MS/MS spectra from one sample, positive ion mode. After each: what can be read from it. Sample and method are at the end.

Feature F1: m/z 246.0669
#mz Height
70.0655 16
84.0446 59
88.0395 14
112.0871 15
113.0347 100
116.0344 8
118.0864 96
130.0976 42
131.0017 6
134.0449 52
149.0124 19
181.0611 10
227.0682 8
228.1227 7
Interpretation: No confident match or formula. Retention 0.4 min.

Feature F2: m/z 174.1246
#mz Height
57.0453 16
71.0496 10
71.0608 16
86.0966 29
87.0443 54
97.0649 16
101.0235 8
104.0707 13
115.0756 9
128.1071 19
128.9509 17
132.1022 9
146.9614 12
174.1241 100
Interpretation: C7H16N3O2+; most likely C7H15N3O2 as [M+H]+. No structure assigned. A better scan would help confirm this. Retention 0.4 min.
Peak assignments: m/z 57.0453 C2H5N2+ | m/z 71.0496 C4H7O+ | m/z 71.0608 C3H7N2+ | m/z 86.0966 C5H12N+ (loss of C2H4N2O2) | m/z 87.0443 C4H7O2+ (loss of C3H9N3) | m/z 97.0649 C6H9O+ (loss of CH7N3O) | m/z 104.0707 C4H10NO2+ (loss of C3H6N2) | m/z 115.0756 C6H11O2+ (loss of CH5N3) | m/z 132.1022 C6H14NO2+ (loss of CH2N2) | m/z 174.1241 C7H16N3O2+ (precursor)
Possible structures for C7H15N3O2 [M+H]+ (probability): CN=C(NC)NCCCC(=O)O (in silico) 18% | other 82%

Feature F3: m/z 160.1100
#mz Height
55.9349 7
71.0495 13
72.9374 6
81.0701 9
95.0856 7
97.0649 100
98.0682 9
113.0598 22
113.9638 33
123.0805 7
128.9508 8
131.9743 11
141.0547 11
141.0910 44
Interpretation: By mass alone: 95.0856 C7H11+, 81.0701 C6H9+. Retention 0.8 min.

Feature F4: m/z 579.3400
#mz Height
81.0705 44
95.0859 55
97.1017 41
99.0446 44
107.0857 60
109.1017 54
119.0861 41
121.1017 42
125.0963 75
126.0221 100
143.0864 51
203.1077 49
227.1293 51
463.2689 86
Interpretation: By mass alone: 143.0864 C11H11+, 121.1017 C9H13+, 119.0861 C9H11+, 109.1017 C8H13+, 107.0857 C8H11+, 99.0446 C5H7O2+, 97.1017 C7H13+, 95.0859 C7H11+, 81.0705 C6H9+. Retention 3.0 min.

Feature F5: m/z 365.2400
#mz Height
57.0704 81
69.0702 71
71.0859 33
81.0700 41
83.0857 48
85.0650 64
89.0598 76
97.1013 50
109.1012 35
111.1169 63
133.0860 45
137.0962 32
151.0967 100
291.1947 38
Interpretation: By mass alone: 111.1169 C8H15+, 109.1012 C8H13+, 97.1013 C7H13+, 89.0598 C4H9O2+, 83.0857 C6H11+, 81.0700 C6H9+, 71.0859 C5H11+, 69.0702 C5H9+, 57.0704 C4H9+. Possible markers: 89.0598 (polyethylene glycol unit). Retention 3.4 min.

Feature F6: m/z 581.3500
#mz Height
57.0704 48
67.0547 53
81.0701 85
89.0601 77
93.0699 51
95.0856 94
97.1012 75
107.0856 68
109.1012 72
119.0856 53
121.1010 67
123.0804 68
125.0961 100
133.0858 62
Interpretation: Formula candidates: C35H49O7+, score 0.14. By mass alone: 121.1010 C9H13+, 119.0856 C9H11+, 109.1012 C8H13+, 107.0856 C8H11+, 97.1012 C7H13+, 95.0856 C7H11+, 93.0699 C7H9+, 89.0601 C4H9O2+, 81.0701 C6H9+, 67.0547 C5H7+, 57.0704 C4H9+. Possible markers: 89.0601 (polyethylene glycol unit). Retention 4.0 min.

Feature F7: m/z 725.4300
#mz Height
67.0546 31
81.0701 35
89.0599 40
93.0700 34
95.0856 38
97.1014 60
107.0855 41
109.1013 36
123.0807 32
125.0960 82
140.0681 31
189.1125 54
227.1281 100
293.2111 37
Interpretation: Formula candidates: C35H65O15+, score 0.21. By mass alone: 109.1013 C8H13+, 107.0855 C8H11+, 97.1014 C7H13+, 95.0856 C7H11+, 93.0700 C7H9+, 89.0599 C4H9O2+, 81.0701 C6H9+, 67.0546 C5H7+. Possible markers: 89.0599 (polyethylene glycol unit). Retention 4.0 min.

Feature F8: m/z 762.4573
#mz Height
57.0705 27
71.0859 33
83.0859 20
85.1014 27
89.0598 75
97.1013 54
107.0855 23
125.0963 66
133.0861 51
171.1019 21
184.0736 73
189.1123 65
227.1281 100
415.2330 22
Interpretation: By mass alone: 107.0855 C8H11+, 97.1013 C7H13+, 89.0598 C4H9O2+, 85.1014 C6H13+, 83.0859 C6H11+, 71.0859 C5H11+, 57.0705 C4H9+. Possible markers: 89.0598 (polyethylene glycol unit). Retention 4.2 min.

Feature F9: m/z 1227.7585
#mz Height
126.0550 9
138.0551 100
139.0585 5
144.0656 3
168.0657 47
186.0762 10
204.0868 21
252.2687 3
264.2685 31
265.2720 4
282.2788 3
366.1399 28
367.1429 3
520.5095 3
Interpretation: Tentatively CCCCCCCCCCCCCC=CC(O)C(COC1OC(CO)C(OC2OC(CO)C(OC3OC(CO)C(O)C(O)C3NC(C)=O)C(OC3OC(CO)C(O)C(O)C3O)C2O)C(O)C1O)NC(=O)CCCCCCCCCCCCCCC or a related isomer (C60H110N2O23, [M+H]+). Retention 5.1 min.
Peak assignments: m/z 126.0550 C6H8NO2+ | m/z 138.0551 C7H8NO2+ | m/z 168.0657 C8H10NO3+ | m/z 186.0762 C8H12NO4+ | m/z 204.0868 C8H14NO5+ | m/z 264.2685 C18H34N+ | m/z 366.1399 C14H24NO10+

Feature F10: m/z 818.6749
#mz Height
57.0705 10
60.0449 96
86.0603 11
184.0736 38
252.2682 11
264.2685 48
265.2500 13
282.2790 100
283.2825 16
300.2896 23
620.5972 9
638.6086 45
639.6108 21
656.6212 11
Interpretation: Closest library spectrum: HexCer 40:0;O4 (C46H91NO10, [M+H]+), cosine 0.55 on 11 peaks; too weak to name it. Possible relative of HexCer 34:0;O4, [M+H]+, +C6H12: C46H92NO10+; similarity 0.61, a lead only. Mass differences fit C6H10O5 to 656.6212, C6H12O6 to 638.6086. By mass alone: 86.0603 C4H8NO+, 60.0449 C2H6NO+, 57.0705 C4H9+. Retention 5.1 min.

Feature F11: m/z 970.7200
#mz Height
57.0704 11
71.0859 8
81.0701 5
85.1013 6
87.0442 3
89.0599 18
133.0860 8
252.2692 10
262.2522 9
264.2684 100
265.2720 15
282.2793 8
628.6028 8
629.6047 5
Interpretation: A weak lead: Hex2Cer 42:3;O2, C54H99NO13, [M+H]+. Retention 5.2 min.
Peak assignments: m/z 57.0704 C4H9+ | m/z 71.0859 C5H11+ | m/z 81.0701 C6H9+ | m/z 85.1013 C6H13+ | m/z 252.2692 C17H34N+ | m/z 262.2522 C18H32N+ | m/z 264.2684 C18H34N+ | m/z 282.2793 C18H36NO+ | m/z 628.6028 C42H78NO2+ | m/z 629.6047 C39H81O5+

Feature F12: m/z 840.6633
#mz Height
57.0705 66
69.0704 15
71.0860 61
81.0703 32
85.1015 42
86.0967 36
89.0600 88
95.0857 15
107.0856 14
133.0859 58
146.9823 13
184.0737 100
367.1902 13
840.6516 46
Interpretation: By mass alone: 107.0856 C8H11+, 95.0857 C7H11+, 89.0600 C4H9O2+, 86.0967 C5H12N+, 85.1015 C6H13+, 81.0703 C6H9+, 71.0860 C5H11+, 69.0704 C5H9+, 57.0705 C4H9+. Possible markers: 89.0600 (polyethylene glycol unit). Retention 5.3 min.

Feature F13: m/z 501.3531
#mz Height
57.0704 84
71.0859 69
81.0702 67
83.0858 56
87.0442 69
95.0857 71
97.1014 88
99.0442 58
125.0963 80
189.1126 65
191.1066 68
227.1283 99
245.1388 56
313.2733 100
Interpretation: Formula candidates: C26H49N2O7+, score 0.15. By mass alone: 97.1014 C7H13+, 95.0857 C7H11+, 87.0442 C4H7O2+, 83.0858 C6H11+, 81.0702 C6H9+, 71.0859 C5H11+, 57.0704 C4H9+. Retention 5.3 min.

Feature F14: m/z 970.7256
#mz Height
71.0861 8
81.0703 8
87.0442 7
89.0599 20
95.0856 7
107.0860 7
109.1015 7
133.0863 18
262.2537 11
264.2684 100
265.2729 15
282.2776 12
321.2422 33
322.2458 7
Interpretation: A weak lead: Hex2Cer 42:3;O2, C54H99NO13, [M+H]+. Retention 5.6 min.
Peak assignments: m/z 71.0861 C5H11+ | m/z 81.0703 C6H9+ | m/z 87.0442 C4H7O2+ | m/z 95.0856 C7H11+ | m/z 107.0860 C8H11+ | m/z 109.1015 C8H13+ | m/z 262.2537 C18H32N+ | m/z 264.2684 C18H34N+ | m/z 282.2776 C18H36NO+ | m/z 321.2422 C20H33O3+

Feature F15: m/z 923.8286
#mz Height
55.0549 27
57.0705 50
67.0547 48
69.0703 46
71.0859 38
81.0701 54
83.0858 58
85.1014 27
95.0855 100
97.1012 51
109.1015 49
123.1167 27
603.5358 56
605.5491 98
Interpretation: By mass alone: 123.1167 C9H15+, 109.1015 C8H13+, 97.1012 C7H13+, 95.0855 C7H11+, 85.1014 C6H13+, 83.0858 C6H11+, 81.0701 C6H9+, 71.0859 C5H11+, 69.0703 C5H9+, 67.0547 C5H7+, 57.0705 C4H9+, 55.0549 C4H7+. Retention 5.9 min.

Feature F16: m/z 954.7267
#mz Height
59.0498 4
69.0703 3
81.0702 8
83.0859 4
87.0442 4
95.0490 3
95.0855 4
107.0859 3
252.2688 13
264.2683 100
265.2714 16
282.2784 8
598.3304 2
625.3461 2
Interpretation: Best ion formula, uncertain: C54H100NO12+. Likely class: Sphingolipids. Retention 6.0 min.
Peak assignments: m/z 59.0498 C3H7O+ | m/z 81.0702 C6H9+ | m/z 83.0859 C6H11+ | m/z 252.2688 C17H34N+ | m/z 264.2683 C18H34N+ | m/z 282.2784 C18H36NO+

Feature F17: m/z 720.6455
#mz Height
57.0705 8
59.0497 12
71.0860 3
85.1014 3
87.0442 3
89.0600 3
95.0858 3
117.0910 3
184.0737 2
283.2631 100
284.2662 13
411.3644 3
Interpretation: Likely the lipid Cer 43:0;O4 (C43H87NO5, [M+Na]+). This ion alone may not settle the call. Retention 6.0 min.
Peak assignments: m/z 57.0705 C4H9+ | m/z 59.0497 C3H7O+ | m/z 283.2631 C18H35O2+

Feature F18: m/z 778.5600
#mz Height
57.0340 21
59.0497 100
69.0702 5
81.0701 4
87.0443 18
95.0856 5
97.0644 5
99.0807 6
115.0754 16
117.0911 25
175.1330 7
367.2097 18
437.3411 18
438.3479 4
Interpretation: By mass alone: 87.0443 C4H7O2+, 59.0497 C3H7O+, 57.0340 C3H5O+. Retention 6.4 min.

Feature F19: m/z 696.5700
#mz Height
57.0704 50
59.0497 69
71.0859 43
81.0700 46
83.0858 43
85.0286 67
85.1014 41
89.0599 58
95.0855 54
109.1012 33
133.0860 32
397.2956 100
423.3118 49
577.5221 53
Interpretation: Best ion formula, uncertain: C39H79NNaO7+. This ion alone may not settle the call. Retention 6.6 min.
Peak assignments: m/z 57.0704 C4H9+ | m/z 59.0497 C3H7O+ | m/z 71.0859 C5H11+ | m/z 81.0700 C6H9+ | m/z 83.0858 C6H11+ | m/z 85.0286 C4H5O2+ | m/z 85.1014 C6H13+ | m/z 95.0855 C7H11+ | m/z 109.1012 C8H13+ | m/z 577.5221 C37H69O4+

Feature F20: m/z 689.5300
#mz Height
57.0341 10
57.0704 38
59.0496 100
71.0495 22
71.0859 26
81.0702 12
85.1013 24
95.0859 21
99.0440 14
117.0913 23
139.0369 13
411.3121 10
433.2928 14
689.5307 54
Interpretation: Formula candidates: C37H73N2O9+, score 0.09. By mass alone: 95.0859 C7H11+, 85.1013 C6H13+, 81.0702 C6H9+, 71.0859 C5H11+, 59.0496 C3H7O+, 57.0704 C4H9+, 57.0341 C3H5O+. Retention 6.8 min.

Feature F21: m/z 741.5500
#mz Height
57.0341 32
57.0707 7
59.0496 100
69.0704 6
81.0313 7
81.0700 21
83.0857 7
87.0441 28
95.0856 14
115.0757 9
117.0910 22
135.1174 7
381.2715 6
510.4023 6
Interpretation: By mass alone: 135.1174 C10H15+, 95.0856 C7H11+, 87.0441 C4H7O2+, 83.0857 C6H11+, 81.0700 C6H9+, 69.0704 C5H9+, 59.0496 C3H7O+, 57.0707 C4H9+, 57.0341 C3H5O+. Retention 7.0 min.

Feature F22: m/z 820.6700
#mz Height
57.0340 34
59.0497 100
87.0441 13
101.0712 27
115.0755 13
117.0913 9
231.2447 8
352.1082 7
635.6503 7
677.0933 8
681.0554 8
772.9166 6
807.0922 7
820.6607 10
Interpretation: By mass alone: 101.0712 C4H9N2O+, 87.0441 C4H7O2+, 59.0497 C3H7O+, 57.0340 C3H5O+. Retention 7.0 min.

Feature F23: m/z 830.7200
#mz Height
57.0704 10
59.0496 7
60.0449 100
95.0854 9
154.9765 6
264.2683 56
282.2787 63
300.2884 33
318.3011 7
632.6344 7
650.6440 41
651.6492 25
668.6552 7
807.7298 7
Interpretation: By mass alone: 95.0854 C7H11+, 60.0449 C2H6NO+, 59.0496 C3H7O+, 57.0704 C4H9+. Retention 7.1 min.

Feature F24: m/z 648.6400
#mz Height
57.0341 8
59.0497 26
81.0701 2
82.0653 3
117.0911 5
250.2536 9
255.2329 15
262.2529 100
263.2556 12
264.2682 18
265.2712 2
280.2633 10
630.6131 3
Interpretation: Formula candidates: C41H82N3O2+, score 0.23. By mass alone: 59.0497 C3H7O+, 57.0341 C3H5O+. Retention 7.3 min.

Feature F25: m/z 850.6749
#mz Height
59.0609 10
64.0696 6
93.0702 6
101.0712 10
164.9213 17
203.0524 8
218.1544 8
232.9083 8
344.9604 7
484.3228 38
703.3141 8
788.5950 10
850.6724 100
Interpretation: Likely the lipid HexCer 42:1;O3 (C48H93NO9, [M+Na]+). Retention 7.5 min.

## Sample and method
Organism: Homo sapiens
Mass spectrometer: Q Exactive
Run details: material: feces; extract: ethanol-water (9:1); time: day 3; method: C18 reverse phase, positive ESI, Q Exactive
MassIVE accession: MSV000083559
